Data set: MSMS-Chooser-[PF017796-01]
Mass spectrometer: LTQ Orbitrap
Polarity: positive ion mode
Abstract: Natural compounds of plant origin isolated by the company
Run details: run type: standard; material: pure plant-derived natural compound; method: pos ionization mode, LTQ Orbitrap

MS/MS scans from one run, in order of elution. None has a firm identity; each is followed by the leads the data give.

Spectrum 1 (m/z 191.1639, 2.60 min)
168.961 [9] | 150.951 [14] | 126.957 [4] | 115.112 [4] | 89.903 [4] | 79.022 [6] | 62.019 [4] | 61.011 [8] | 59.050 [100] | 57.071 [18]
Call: Ion C10H23O3+, likely [M+H]+ of C10H22O3; structure open. A better scan would help confirm this. Confidence 0.88.
Assigned peaks: 57.071: C4H9+ | 59.050: C3H7O+
Candidates for C10H22O3 [M+H]+, with the chance of each: 1-(1-butoxypropan-2-yloxy)propan-2-ol, CCCCOCC(C)OCC(C)O: 0.05 | 3-(3-butoxypropoxy)propan-1-ol, CCCCOCCCOCCCO (in silico): 0.05 | other: 0.90

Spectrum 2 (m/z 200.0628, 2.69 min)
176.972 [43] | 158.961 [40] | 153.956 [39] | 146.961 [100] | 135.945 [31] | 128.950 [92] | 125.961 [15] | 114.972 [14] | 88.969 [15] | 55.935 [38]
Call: Reads as inorganic or metal-containing ion. Confidence 0.80.

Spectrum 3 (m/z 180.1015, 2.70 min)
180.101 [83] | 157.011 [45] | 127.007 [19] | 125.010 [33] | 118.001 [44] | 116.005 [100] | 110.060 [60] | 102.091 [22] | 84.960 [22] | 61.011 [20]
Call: Ion formula probably C10H14NO2+. Some main peaks are unassigned, so the spectrum may be mixed.

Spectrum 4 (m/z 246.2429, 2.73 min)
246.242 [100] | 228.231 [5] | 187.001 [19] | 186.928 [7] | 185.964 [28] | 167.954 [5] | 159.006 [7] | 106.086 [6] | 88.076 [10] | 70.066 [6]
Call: The ion is C14H32NO2+.

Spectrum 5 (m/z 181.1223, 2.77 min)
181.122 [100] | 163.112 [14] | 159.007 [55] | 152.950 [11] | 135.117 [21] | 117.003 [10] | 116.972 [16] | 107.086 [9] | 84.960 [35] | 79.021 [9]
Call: Ion formula probably C11H17O2+. This spectrum alone may not be enough to confirm it.

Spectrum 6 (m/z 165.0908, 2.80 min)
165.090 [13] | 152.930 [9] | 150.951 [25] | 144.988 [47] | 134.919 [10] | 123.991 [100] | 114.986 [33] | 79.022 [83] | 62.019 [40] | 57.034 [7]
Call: Ion C10H13O2+, likely [M+H]+ of C10H12O2; structure open. Some main peaks are unassigned, so the spectrum may be mixed.

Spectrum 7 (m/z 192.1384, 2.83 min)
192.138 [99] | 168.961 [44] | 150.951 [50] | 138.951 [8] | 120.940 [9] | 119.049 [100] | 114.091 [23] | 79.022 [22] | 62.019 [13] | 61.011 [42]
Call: Ion formula probably C12H18NO+. This spectrum alone may not be enough to confirm it.

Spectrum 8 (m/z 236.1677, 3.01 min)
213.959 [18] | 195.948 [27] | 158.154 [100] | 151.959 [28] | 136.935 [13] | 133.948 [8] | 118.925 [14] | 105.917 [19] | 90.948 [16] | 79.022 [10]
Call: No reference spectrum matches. Formula candidates: C11H26NO2S+ (score 0.09, explains 30%).

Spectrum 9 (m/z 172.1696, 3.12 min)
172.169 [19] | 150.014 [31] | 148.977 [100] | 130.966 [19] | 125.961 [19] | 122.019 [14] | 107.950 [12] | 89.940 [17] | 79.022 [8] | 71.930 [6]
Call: Ion formula probably C10H22NO+. This spectrum alone may not be enough to confirm it. Some main peaks are unassigned, so the spectrum may be mixed.

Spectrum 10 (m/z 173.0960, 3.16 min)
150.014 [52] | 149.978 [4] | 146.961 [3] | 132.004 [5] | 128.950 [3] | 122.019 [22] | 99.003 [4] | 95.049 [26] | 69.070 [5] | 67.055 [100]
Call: Ion formula probably C12H13O+. Confidence 0.61.
Assigned peaks: 67.055: C5H7+ | 69.070: C5H9+ | 95.049: C6H7O+

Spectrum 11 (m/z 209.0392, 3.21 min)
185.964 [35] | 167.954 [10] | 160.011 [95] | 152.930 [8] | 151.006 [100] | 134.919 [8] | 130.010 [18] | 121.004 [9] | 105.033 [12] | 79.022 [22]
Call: Reads as inorganic or metal-containing ion. Confidence 0.80.

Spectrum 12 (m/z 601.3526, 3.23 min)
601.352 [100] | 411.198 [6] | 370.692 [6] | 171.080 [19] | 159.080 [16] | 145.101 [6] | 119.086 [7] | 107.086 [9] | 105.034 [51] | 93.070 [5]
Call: Ion formula probably C38H49O6+. Confidence 0.74.
Assigned peaks: 93.070: C7H9+ | 105.034: C7H5O+ | 107.086: C8H11+ | 119.086: C9H11+ | 145.101: C11H13+ | 159.080: C11H11O+ | 171.080: C12H11O+ | 411.198: C28H27O3+ | 601.352: precursor

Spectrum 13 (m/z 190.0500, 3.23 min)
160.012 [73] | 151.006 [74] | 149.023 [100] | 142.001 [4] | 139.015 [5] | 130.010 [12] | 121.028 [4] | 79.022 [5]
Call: Ion formula probably C10H8NO3+. This spectrum alone may not be enough to confirm it.

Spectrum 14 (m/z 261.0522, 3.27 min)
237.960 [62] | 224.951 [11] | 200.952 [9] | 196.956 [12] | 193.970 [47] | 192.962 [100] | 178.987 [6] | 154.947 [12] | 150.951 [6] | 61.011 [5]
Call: Reads as inorganic or metal-containing ion. Confidence 0.65.

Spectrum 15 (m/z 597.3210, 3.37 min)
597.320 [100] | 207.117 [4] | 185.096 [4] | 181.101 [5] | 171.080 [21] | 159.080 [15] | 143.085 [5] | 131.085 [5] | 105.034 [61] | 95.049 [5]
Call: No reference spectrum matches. Formula candidates: C38H45O6+ (score 0.47, explains 100%). Fragments with one fitting formula: 143.085 C11H11+, 131.085 C10H11+, 95.049 C6H7O+.

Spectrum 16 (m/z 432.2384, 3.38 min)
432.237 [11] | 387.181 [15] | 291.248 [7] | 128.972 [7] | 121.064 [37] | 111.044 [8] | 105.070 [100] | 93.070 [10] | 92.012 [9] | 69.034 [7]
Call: Ion formula probably C24H34NO6+. Confidence 0.85.
Assigned peaks: 69.034: C4H5O+ | 93.070: C7H9+ | 105.070: C8H9+ | 111.044: C6H7O2+ | 121.064: C8H9O+ | 387.181: C22H27O6+ | 432.237: precursor

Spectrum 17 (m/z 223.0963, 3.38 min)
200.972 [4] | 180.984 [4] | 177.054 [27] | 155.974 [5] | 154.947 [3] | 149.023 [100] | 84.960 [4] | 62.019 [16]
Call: [M+H]+ of C12H14O4, probably Diethyl phthalate, CCOC(=O)c1ccccc1C(=O)OCC. Confidence 0.90.
Assigned peaks: 149.023: C8H5O3+ | 177.054: C10H9O3+
Candidates for C12H14O4 [M+H]+, with the chance of each: Diethyl phthalate, CCOC(=O)c1ccccc1C(=O)OCC: 0.90 | 3,3-diethoxy-2-benzofuran-1-one, CCOC1(OCC)OC(=O)c2ccccc21: 0.05 | other: 0.05

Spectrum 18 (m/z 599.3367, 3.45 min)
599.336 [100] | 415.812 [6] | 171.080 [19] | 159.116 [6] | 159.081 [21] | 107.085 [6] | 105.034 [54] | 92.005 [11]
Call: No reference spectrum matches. Formula: undetermined. Fragments with one fitting formula: 159.116 C12H15+, 107.085 C8H11+.

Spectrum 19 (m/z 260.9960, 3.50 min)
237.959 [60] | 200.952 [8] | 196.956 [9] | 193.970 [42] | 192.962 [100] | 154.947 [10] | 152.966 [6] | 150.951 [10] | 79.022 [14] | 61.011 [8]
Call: Reads as inorganic or metal-containing ion. Confidence 0.80.

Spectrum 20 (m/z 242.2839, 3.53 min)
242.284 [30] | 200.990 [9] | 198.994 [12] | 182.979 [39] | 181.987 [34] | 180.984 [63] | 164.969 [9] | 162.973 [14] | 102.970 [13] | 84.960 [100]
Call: The ion is C16H36N+. Some main peaks are unassigned, so the spectrum may be mixed.

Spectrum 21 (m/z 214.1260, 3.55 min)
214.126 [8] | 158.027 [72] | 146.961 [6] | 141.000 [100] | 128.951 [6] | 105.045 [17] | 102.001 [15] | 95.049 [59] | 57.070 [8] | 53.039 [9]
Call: Ion formula probably C11H20NOS+. This spectrum alone may not be enough to confirm it. Some main peaks are unassigned, so the spectrum may be mixed.

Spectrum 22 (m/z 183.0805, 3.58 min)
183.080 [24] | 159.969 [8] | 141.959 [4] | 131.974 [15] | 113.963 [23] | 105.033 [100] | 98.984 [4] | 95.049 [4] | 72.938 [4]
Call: [M+H]+ of C13H10O, probably Benzophenone, O=C(c1ccccc1)c1ccccc1. Confidence 0.83.
Assigned peaks: 105.033: C7H5O+ benzoyl | 183.080: precursor
Candidates for C13H10O [M+H]+, with the chance of each: Benzophenone, O=C(c1ccccc1)c1ccccc1: 0.83 | other: 0.17

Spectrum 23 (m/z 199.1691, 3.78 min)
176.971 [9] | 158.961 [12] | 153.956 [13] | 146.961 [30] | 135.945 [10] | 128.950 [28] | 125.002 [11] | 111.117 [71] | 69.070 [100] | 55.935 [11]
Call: Ion C12H23O2+, likely [M+H]+ of C12H22O2; structure open. Confidence 0.72.
Assigned peaks: 69.070: C5H9+ | 111.117: C8H15+

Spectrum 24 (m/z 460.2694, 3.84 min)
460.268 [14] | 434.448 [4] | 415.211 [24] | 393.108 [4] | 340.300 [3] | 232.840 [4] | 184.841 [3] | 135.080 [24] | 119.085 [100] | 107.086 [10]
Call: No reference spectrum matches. Formula candidates: C26H38NO6+ (score 0.73, explains 76%). Under C26H38NO6+: main product ions: 415.211 C24H31O6+, 135.080 C9H11O+, 119.085 C9H11+, 107.086 C8H11+. Precursor loses C2H7N to 415.211.

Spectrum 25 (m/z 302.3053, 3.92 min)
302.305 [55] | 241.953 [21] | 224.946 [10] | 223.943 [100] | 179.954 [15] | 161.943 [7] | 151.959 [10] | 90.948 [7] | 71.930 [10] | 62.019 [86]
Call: The ion is C18H40NO2+. Some main peaks are unassigned, so the spectrum may be mixed.

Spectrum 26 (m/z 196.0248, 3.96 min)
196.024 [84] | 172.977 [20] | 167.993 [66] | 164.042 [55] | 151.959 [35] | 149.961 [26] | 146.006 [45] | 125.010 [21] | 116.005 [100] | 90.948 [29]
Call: Reads as inorganic or metal-containing ion. Confidence 0.80.

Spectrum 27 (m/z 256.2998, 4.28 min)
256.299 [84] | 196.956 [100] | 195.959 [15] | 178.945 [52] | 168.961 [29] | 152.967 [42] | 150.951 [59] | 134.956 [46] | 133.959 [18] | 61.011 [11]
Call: Ion formula probably C17H38N+. Some main peaks are unassigned, so the spectrum may be mixed.

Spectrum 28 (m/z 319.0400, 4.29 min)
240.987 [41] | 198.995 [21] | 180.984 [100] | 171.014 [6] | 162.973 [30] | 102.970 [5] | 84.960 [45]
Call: Reads as inorganic or metal-containing ion. Confidence 0.80.

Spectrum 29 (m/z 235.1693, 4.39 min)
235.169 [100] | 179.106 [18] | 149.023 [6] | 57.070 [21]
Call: [M+H]+ of C15H22O2; a weak lead is 3,5-Ditert-butyl-4-hydroxybenzaldehyde, CC(C)(C)c1cc(C=O)cc(C(C)(C)C)c1O or something close to it. Confidence 0.52.
Assigned peaks: 57.070: C4H9+ | 179.106: C11H15O2+ | 235.169: precursor
Candidates for C15H22O2 [M+H]+, with the chance of each: 3,5-Ditert-butyl-4-hydroxybenzaldehyde, CC(C)(C)c1cc(C=O)cc(C(C)(C)C)c1O: 0.48 | 3,5-Di-tert-butylsalicylaldehyde, CC(C)(C)c1cc(C=O)c(O)c(C(C)(C)C)c1: 0.16 | 2,4-ditert-butyl-3-hydroxybenzaldehyde, CC(C)(C)c1ccc(C=O)c(C(C)(C)C)c1O: 0.04 | other: 0.32

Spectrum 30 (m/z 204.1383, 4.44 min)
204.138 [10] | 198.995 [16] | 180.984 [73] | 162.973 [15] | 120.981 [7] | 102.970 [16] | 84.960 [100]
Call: Reads as inorganic or metal-containing ion. Confidence 0.80.

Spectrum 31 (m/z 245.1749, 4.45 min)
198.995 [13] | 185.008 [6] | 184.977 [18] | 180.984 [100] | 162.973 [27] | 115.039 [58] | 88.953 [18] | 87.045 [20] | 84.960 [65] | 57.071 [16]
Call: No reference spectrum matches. Formula: undetermined. Fragments with one fitting formula: 115.039 C5H7O3+, 87.045 C4H7O2+, 57.071 C4H9+.

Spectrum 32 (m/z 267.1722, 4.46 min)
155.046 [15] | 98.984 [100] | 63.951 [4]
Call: [M+H]+ of C12H27O4P; a weak lead is Tributyl phosphate, CCCCOP(=O)(OCCCC)OCCCC or something close to it. Confidence 0.52.
Assigned peaks: 98.984: H4O4P+ | 155.046: C4H12O4P+
Candidates for C12H27O4P [M+H]+, with the chance of each: Tributyl phosphate, CCCCOP(=O)(OCCCC)OCCCC: 0.48 | Triisobutyl phosphate, CC(C)COP(=O)(OCC(C)C)OCC(C)C: 0.16 | other: 0.36

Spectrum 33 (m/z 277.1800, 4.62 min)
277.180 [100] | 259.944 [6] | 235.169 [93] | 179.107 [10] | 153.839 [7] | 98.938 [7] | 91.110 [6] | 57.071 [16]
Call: [M+H]+ of C17H24O3; a weak lead is (2,6-ditert-butyl-4-formylphenyl) acetate, CC(=O)Oc1c(C(C)(C)C)cc(C=O)cc1C(C)(C)C or something close to it. Confidence 0.50.
Assigned peaks: 57.071: C4H9+ | 179.107: C11H15O2+ | 235.169: C15H23O2+ | 277.180: precursor
Candidates for C17H24O3 [M+H]+, with the chance of each: (2,6-ditert-butyl-4-formylphenyl) acetate, CC(=O)Oc1c(C(C)(C)C)cc(C=O)cc1C(C)(C)C: 0.38 | (2,4-ditert-butyl-6-formylphenyl) acetate, CC(=O)Oc1c(C=O)cc(C(C)(C)C)cc1C(C)(C)C: 0.05 | (3,6-ditert-butyl-2-formylphenyl) acetate, CC(=O)Oc1c(C(C)(C)C)ccc(C(C)(C)C)c1C=O: 0.03 | CC(=O)OC=C1C=C(C(C)(C)C)C(=O)C(C(C)(C)C)=C1: 0.03 | other: 0.51

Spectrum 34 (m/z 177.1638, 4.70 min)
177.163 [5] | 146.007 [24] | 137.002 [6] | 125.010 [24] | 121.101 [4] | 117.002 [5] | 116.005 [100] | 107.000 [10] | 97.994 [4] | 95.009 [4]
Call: Ion formula probably C13H21+. This spectrum alone may not be enough to confirm it. Some main peaks are unassigned, so the spectrum may be mixed.
